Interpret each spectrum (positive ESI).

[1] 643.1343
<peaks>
- 602.0165		146
- 582.0247		69
- 571.9893		58
- 552.7416		72
- 528.9826		74
- 505.0715		64
- 490.9906		65
- 458.9768		72 C14H8N6NaO7S2+
- 450.5513		79
- 438.9649		64
- 429.9466		60
- 385.0493		93
- 378.9953		103
- 339.0740		60
- 337.1063		221
- 335.0521		117
- 333.0656		999
- 325.8862		84
- 319.9444		60
- 311.0768		77
- 311.0037		62
- 306.9822		80
- 289.0325		67
- 272.9584		64
- 253.0951		70
- 246.0998		57
- 210.9466		57
- 177.0314		83
</peaks>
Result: Best ion formula, uncertain: C24H28N8NaO8S2+. A better scan would help confirm this. (p = 0.75). Retention 234 s.

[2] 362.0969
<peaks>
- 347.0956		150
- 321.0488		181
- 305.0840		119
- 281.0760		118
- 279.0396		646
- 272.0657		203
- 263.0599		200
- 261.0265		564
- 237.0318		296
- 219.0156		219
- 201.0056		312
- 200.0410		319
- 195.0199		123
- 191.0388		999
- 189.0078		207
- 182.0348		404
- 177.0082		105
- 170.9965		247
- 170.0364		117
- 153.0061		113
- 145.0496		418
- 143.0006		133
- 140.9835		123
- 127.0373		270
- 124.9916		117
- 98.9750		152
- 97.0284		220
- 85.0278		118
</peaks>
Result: Mass differences fit C6H12O6 to 182.0348. Small ions: 97.0284 C5H5O2+, 85.0278 C4H5O2+. No confident formula. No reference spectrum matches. Retention 21 s.

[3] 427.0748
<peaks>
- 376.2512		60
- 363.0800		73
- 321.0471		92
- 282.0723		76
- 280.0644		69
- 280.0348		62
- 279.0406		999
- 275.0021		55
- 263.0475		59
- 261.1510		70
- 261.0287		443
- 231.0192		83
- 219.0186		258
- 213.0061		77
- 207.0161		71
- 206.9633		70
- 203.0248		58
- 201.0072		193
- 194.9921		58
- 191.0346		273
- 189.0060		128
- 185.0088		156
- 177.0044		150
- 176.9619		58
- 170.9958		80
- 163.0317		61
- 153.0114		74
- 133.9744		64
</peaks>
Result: Ranked ion formulas (unconfirmed): C16H19N4O6S2+ (93% of fragment height). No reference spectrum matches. Retention 38 s.

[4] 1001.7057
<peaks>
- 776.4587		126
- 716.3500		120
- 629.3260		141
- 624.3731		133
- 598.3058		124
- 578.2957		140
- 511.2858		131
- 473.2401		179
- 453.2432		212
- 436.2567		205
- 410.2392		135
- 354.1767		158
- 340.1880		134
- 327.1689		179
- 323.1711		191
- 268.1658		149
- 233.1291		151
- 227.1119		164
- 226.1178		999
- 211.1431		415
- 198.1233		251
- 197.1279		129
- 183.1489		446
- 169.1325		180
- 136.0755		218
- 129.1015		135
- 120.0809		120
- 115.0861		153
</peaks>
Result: Small ions: 120.0809 C8H10N+, 115.0861 C5H11N2O+. No confident formula. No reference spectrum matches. Retention 301 s.

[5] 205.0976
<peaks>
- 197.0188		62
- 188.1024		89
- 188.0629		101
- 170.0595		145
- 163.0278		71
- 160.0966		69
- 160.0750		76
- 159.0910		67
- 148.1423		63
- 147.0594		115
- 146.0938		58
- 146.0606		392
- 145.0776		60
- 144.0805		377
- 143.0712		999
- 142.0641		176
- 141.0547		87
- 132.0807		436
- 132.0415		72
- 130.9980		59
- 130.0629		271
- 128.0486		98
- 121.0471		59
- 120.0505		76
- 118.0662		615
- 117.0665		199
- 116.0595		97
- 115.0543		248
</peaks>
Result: The ion is C11H13N2O2+. A better scan would help confirm this. Retention 54 s.

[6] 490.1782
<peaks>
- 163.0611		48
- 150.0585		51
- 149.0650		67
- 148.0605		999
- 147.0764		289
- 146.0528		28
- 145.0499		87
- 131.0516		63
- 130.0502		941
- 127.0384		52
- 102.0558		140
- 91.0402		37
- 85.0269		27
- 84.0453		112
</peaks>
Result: Likely magnesium adduct ion: MgC17H30N4O11+. (p = 0.56). Retention 20 s.

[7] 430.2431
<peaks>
- 430.2477		139 precursor
- 339.2235		47
- 337.8605		51
- 334.9631		45
- 321.2088		39
- 318.9623		54
- 309.9167		46
- 304.0529		42
- 291.0431		50
- 279.1144		43
- 256.9604		46
- 243.9749		49
- 242.1390		122 C12H20NO4+
- 237.0353		44
- 234.9911		51
- 234.1049		73
- 217.1123		41
- 216.1217		999
- 160.0730		39
- 159.0651		417 C7H11O4+
- 151.9962		45
- 149.0068		38
- 144.0694		44
- 123.1165		175 C9H15+
- 115.0391		141 C5H7O3+
- 104.9911		42
- 99.0436		194 C5H7O2+
- 84.0803		48 C5H10N+
</peaks>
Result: Best ion formula, uncertain: C21H36NO8+. A better scan would help confirm this. (p = 0.69). Retention 205 s.

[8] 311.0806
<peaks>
- 311.0805		164 precursor
- 245.1025		147 C12H13N4O2+
- 230.0795		73
- 218.0236		92 C6H8N3O4S+
- 173.0579		147 C9H7N3O+•
- 157.0797		71
- 157.0478		25
- 157.0148		24
- 156.0764		999 C6H10N3O2+
- 156.0117		271 C6H6NO2S+
- 155.0685		70
- 154.0610		151 C6H8N3O2+
- 141.0530		76
- 127.0501		39
- 109.0474		32
- 108.0443		390 C6H6NO+
- 92.0503		81 C6H6N+
</peaks>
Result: [M+H]+ of C12H14N4O4S, probably Sulfadimethoxine, COc1cc(NS(=O)(=O)c2ccc(N)cc2)nc(OC)n1. Likely class: Benzene and substituted derivatives. (p = 0.79). Retention 231 s.
Ranked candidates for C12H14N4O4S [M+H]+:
- Sulfadimethoxine, COc1cc(NS(=O)(=O)c2ccc(N)cc2)nc(OC)n1 0.79
- sulphamoprine, COc1cc(OC)nc(NS(=O)(=O)c2ccc(N)cc2)n1 0.09
- Sulfadoxine, COc1ncnc(NS(=O)(=O)c2ccc(N)cc2)c1OC 0.05
- other 0.07

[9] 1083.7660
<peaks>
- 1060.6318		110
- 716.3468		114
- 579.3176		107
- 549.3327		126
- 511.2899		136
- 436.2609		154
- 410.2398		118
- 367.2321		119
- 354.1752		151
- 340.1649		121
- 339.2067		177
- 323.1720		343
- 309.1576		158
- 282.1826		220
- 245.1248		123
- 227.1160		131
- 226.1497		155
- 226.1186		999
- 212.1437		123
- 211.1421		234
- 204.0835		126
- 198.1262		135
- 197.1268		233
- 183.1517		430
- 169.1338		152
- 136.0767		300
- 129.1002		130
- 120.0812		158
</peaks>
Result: Small ions: 169.1338 C9H17N2O+, 120.0812 C8H10N+. No confident formula. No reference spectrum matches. Retention 304 s.

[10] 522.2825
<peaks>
- 456.0274		51
- 433.0786		70
- 417.2304		54
- 390.6523		50
- 384.2453		50
- 350.2680		201 C21H36NO3+
- 338.2749		272
- 337.2731		999 C21H37O3+
- 313.1397		52 C12H26O7P+
- 304.2677		57
- 293.1837		73
- 263.2381		128 C18H31O+
- 258.1033		51
- 233.0384		82
- 224.9528		52
- 189.1593		89
- 185.9945		55 C6H5NO4P+
- 185.0749		63
- 184.0739		740 C5H15NO4P+
- 173.0175		115
- 170.0851		50
- 163.1501		53
- 147.1159		99 C11H15+
- 137.0838		51
- 109.1036		75
- 106.0917		79
- 95.0849		78 C7H11+
- 81.0685		50
</peaks>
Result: Probably LPS 18:2, C24H44NO9P, as [M+H]+. (p = 0.76). Retention 374 s.

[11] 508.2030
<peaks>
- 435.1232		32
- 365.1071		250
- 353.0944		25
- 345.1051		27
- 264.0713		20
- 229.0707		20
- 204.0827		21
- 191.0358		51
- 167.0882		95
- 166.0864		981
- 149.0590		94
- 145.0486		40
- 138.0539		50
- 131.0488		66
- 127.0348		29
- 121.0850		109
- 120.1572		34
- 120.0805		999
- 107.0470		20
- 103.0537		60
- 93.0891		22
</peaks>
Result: Small ions: 120.0805 C8H10N+, 103.0537 C8H7+. No confident formula. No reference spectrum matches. Retention 28 s.

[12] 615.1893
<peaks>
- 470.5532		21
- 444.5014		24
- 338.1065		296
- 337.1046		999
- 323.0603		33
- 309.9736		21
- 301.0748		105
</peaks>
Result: No confident formula. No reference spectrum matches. Retention 155 s.

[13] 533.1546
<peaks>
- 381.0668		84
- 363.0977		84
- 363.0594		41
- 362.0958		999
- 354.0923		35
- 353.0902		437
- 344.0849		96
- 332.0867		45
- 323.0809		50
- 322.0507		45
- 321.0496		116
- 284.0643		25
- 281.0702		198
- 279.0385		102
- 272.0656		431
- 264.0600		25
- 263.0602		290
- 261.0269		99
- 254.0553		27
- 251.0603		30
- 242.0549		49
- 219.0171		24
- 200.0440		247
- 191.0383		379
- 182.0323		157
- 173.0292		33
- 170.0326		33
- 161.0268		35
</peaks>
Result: Mass differences fit C6H12O6 to 353.0902. Ranked ion formulas (unconfirmed): C20H29N4O11S+ (94% of fragment height). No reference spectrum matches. Retention 23 s.

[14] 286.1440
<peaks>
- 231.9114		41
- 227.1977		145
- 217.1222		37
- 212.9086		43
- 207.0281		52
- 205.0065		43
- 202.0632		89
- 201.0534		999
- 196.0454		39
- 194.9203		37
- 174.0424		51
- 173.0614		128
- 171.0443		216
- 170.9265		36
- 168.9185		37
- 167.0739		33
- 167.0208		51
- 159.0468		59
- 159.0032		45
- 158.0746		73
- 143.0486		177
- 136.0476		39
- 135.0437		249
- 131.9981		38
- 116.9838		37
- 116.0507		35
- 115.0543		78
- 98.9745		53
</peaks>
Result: The ion is C17H20NO3+. A better scan would help confirm this. Retention 332 s.

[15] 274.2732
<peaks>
- 274.2739		999 precursor
- 257.2661		46
- 256.2623		233 C16H34NO+
- 249.0013		19
- 238.2601		19
- 233.0750		21
- 230.2438		44
- 228.2261		21
- 216.1006		22
- 213.2397		30
- 212.2325		57
- 211.0836		20
- 125.0627		19
- 106.0830		37
- 88.0887		29
- 78.9956		19
</peaks>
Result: The ion is C16H36NO2+. A better scan would help confirm this. (p = 0.93). Retention 317 s.
Ranked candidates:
- Palmitic acid, CCCCCCCCCCCCCCCC(=O)O as [M+NH4]+ 0.27
- Lauryldiethanolamine, CCCCCCCCCCCCN(CCO)CCO as [M+H]+ 0.12
- Methyl pentadecanoate, CCCCCCCCCCCCCCC(=O)OC as [M+NH4]+ 0.03
- 3-(tridecylamino)propane-1,2-diol, CCCCCCCCCCCCCNCC(O)CO as [M+H]+ 0.03
- other 0.55

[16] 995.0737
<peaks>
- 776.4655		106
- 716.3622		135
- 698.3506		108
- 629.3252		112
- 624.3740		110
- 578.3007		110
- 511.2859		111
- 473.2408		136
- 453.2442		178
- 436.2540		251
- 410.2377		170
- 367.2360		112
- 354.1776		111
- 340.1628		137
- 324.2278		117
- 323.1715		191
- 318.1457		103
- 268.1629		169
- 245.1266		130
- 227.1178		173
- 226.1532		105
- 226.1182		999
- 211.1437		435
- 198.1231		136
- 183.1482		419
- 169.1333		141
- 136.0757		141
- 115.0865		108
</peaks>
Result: Small ions: 136.0757 C8H10NO+, 115.0865 C5H11N2O+. No confident formula. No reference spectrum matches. Retention 299 s.

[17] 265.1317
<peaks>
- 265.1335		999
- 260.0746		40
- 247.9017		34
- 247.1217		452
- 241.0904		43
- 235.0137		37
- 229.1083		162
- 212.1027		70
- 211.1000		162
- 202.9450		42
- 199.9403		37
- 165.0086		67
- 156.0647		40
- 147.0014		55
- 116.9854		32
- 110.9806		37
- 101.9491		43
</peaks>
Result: Mass differences fit H2O to 247.1217, 3 H2O to 211.1000. No confident formula. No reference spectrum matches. Retention 367 s.

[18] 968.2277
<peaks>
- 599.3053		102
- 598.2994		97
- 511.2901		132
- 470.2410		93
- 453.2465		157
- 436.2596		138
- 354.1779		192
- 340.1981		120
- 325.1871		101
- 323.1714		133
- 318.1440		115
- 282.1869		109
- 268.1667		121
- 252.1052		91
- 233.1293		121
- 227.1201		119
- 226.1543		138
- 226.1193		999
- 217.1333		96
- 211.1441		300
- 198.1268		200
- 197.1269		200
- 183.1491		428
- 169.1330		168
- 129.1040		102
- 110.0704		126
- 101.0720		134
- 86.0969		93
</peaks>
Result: Small ions: 86.0969 C5H12N+. No confident formula. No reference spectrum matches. Retention 310 s.

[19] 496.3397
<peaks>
- 496.3441		102 precursor
- 479.3330		27
- 478.3317		21
- 313.2766		72
- 185.0788		62
- 184.0732		999 C5H15NO4P+
- 125.0007		79 C2H6O4P+
- 104.1098		150
</peaks>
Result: The ion is C24H51NO7P+. A better scan would help confirm this. (p = 0.97). Retention 392 s.

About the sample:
Organism: Homo sapiens
Mass spectrometer: maXis
Extract: methanol-water (4:1)
Clinical group: healthy
Material: breast milk
Method: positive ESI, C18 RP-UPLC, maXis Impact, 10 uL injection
